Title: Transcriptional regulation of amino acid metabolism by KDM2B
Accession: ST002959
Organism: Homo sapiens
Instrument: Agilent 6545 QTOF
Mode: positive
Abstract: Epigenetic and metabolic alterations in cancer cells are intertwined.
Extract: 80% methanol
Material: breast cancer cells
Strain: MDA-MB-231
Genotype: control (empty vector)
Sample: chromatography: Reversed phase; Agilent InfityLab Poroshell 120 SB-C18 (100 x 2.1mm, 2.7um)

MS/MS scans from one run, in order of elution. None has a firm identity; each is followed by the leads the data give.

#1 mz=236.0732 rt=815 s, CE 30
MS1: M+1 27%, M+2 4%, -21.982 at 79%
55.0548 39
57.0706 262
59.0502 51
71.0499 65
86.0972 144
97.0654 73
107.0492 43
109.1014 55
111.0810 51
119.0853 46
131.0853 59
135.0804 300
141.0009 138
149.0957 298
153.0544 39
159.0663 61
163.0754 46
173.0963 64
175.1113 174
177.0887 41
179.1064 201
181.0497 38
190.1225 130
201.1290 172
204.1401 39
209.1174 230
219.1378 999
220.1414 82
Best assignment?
Ion formula probably C12H14NO2S+. This scan alone may not settle the call.

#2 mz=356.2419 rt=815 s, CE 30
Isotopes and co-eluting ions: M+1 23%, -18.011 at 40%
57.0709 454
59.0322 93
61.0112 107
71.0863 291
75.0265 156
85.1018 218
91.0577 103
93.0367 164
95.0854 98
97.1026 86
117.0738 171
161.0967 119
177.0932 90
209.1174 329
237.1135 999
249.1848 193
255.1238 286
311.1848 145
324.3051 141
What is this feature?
Ion formula probably C19H34NO5+.

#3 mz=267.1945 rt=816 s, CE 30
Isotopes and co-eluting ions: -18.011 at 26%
57.0709 162 C4H9+
69.0707 152 C5H9+
71.0498 278 C4H7O+
81.0707 244 C6H9+
83.0862 188 C6H11+
85.0653 91 C5H9O+
93.0708 89 C7H9+
95.0862 465 C7H11+
97.1017 135 C7H13+
99.0808 99 C6H11O+
107.0859 145 C8H11+
109.1014 345 C8H13+
111.1166 76 C8H15+
117.0702 72 C9H9+
119.0853 101 C9H11+
121.1011 169 C9H13+
123.0801 321 C8H11O+
133.1011 106 C10H13+
135.1176 111 C10H15+
136.0622 515
137.0965 81 C9H13O+
159.1158 156
161.1316 76
169.0850 91
179.1426 103
249.1845 999
250.1877 113
267.1965 846 precursor
What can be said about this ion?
Ion formula C16H27O3+; adduct and structure open. Estimated probability 1.00.

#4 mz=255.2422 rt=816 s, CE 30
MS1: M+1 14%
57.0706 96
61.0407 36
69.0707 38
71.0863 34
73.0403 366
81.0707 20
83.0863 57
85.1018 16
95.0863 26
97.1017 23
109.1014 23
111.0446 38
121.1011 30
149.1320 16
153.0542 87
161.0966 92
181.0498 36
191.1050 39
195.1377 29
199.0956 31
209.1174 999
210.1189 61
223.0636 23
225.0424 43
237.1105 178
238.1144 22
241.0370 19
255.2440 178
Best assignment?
Ion formula probably C15H31N2O+. The call may need more than this one scan. Much of the strong signal is not assigned to this ion.

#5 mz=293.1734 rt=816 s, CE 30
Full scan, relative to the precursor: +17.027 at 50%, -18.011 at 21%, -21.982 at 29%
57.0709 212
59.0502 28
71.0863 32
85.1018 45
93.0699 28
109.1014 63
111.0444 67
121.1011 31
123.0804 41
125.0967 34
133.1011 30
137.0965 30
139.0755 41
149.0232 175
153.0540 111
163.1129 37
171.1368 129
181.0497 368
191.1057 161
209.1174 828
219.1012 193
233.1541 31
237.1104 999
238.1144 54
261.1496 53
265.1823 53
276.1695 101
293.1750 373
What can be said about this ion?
Ion formula probably C17H25O4+. Another ion of the same compound would help confirm this.

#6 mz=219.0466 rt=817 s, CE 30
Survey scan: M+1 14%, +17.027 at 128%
53.0396 260 C4H5+
57.0705 81
58.0660 33
59.0498 103
71.0499 88 C4H7O+
77.0391 43 C6H5+ phenyl
87.0443 24
95.0495 220 C6H7O+
97.0654 53
105.0450 157
107.0492 43
113.0591 27
121.0645 33
131.0853 88 C10H11+
135.0804 323
137.1075 109
141.0008 999 C6H5O2S+ (*S(=O)(=O)c1ccccc1)
145.0646 30
149.0957 206
163.0754 86
173.0963 98
175.1117 76
176.1426 46
177.0909 43
191.1059 27
201.1282 114
203.1451 29
219.0488 754 precursor
What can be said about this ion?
[M+H]+ of C12H10O2S, probably Diphenylsulfone, O=S(=O)(c1ccccc1)c1ccccc1. Estimated probability 0.87.
Chance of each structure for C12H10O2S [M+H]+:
Diphenylsulfone, O=S(=O)(c1ccccc1)c1ccccc1 0.87
none of these 0.13

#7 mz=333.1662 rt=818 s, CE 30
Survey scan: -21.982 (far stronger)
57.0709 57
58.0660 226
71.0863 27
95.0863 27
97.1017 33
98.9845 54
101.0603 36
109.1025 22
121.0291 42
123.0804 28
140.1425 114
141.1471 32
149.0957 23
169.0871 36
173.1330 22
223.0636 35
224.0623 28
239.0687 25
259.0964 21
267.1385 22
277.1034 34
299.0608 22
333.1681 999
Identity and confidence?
Ion formula probably C17H26NaO5+. Another ion of the same compound would help confirm this.

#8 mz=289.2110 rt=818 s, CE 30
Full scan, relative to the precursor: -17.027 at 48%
57.0709 137 C4H9+
67.0547 95 C5H7+
69.0707 105 C5H9+
72.0533 136
81.0707 349 C6H9+
83.0862 242 C6H11+
93.0699 97 C7H9+
94.9528 85
95.0863 181 C7H11+
99.0808 106 C6H11O+
101.0603 89 C5H9O2+
107.0492 218 C7H7O+
109.1014 142 C8H13+
111.0444 151 C6H7O2+
119.0852 762 C9H11+
120.0887 199
121.1011 174 C9H13+
122.1046 81
133.1011 161 C10H13+
135.0804 330 C9H11O+
163.1485 321 C12H19+
169.0871 133
181.1584 193 C12H21O+
189.1639 102
209.1547 999 C13H21O2+
226.1801 644 C13H24NO2+
227.1633 752
254.1757 127 C14H24NO3+
Best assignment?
Ion formula probably C14H29N2O4+. Another ion of the same compound would help confirm this. Estimated probability 0.73.

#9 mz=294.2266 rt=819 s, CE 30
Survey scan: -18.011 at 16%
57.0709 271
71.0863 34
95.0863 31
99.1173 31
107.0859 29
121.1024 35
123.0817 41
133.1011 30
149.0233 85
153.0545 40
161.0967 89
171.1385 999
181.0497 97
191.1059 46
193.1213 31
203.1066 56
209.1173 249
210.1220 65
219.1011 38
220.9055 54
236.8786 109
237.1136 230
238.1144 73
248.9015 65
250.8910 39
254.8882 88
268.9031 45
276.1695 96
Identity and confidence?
Ion C14H32NO5+, likely [M+NH4]+ of C14H28O5; structure open. Much of the strong signal is not assigned to this ion.

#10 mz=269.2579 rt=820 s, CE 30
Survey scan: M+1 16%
57.0709 269 C4H9+
61.0406 71
69.0708 293 C5H9+
71.0863 127 C5H11+
73.0402 999 C2H5N2O+
81.0707 143 C6H9+
83.0863 293 C6H11+
85.0653 80 C5H9O+
93.0708 85 C7H9+
95.0863 168 C7H11+
97.1016 246 C7H13+
99.0808 137 C6H11O+
107.0859 68 C8H11+
109.1014 130 C8H13+
111.1177 151 C8H15+
121.1011 145 C9H13+
123.1167 100 C9H15+
125.0967 63 C8H13O+
133.1011 96 C10H13+
135.1161 85
137.0660 60
147.1161 90
153.0904 129
159.1177 110
195.1015 98
233.1879 62
251.2004 76
269.2593 307 precursor
What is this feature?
Ion C16H33N2O+, likely [M+H]+ of C16H32N2O; structure open. Estimated probability 0.78.

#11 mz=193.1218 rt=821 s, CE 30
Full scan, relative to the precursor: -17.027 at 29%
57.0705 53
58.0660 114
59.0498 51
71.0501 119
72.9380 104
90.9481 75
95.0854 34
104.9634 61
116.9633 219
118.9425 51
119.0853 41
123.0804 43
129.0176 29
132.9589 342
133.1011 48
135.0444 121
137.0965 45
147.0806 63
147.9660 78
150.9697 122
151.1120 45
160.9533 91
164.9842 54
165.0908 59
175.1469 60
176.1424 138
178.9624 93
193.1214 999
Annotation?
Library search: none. Formula: undetermined. Neutral losses: C2H4 to 165.0908, C2H2O to 151.1120, C2H6O to 147.0806, C2H4O2 to 133.1011. Small ions: 151.1120 C10H15O+, 147.0806 C10H11O+, 137.0965 C9H13O+, 133.1011 C10H13+, 123.0804 C8H11O+, 95.0854 C7H11+, 59.0498 C3H7O+, 57.0705 C4H9+.

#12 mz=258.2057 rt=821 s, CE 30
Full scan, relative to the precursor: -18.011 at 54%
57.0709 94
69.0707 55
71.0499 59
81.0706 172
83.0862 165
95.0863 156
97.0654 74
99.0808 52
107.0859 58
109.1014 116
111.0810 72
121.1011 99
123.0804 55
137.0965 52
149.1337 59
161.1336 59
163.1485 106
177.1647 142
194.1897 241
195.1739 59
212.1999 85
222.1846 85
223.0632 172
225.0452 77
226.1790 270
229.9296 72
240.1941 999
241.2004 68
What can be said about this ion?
Ion formula C14H28NO3+; adduct and structure open.

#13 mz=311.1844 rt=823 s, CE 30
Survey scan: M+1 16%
57.0709 126 C4H9+
69.8819 42
81.0707 16
83.0862 23
95.0863 13
107.0859 16
109.1014 19
111.0444 14
139.1113 14
153.0544 28
181.0496 55 C9H9O4+
208.8824 14
209.1172 999 C12H17O3+
210.1220 39
218.8675 12
219.1011 17
226.8945 14
236.8776 42
237.1138 980 C13H17O4+
238.1144 64
246.8620 26
254.8882 24
255.1235 103 C13H19O5+
264.8715 67
265.1823 16
275.2014 14
282.8841 24
293.1745 33
What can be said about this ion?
Ion C17H27O5+, likely [M+H]+ of C17H26O5; structure open. Estimated probability 0.81.

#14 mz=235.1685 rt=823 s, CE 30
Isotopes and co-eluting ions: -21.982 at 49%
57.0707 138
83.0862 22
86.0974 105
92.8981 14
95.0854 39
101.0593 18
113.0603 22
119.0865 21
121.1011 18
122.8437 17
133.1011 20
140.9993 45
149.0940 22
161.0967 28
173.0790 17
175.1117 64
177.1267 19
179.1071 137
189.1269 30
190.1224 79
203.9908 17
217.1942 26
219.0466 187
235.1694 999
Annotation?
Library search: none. Formula: undetermined. Neutral losses: C2H6O to 189.1269, C4H8 to 179.1071. Small ions: 133.1011 C10H13+, 121.1011 C9H13+, 113.0603 C6H9O2+, 95.0854 C7H11+, 83.0862 C6H11+.

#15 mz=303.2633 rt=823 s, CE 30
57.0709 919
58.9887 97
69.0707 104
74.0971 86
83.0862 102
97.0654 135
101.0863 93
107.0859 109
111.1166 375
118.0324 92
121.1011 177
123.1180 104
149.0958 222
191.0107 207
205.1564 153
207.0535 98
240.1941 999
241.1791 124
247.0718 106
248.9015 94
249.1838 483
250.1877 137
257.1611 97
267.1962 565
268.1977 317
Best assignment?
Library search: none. Formula: undetermined. Small ions: 97.0654 C6H9O+, 83.0862 C6H11+, 74.0971 C4H12N+.
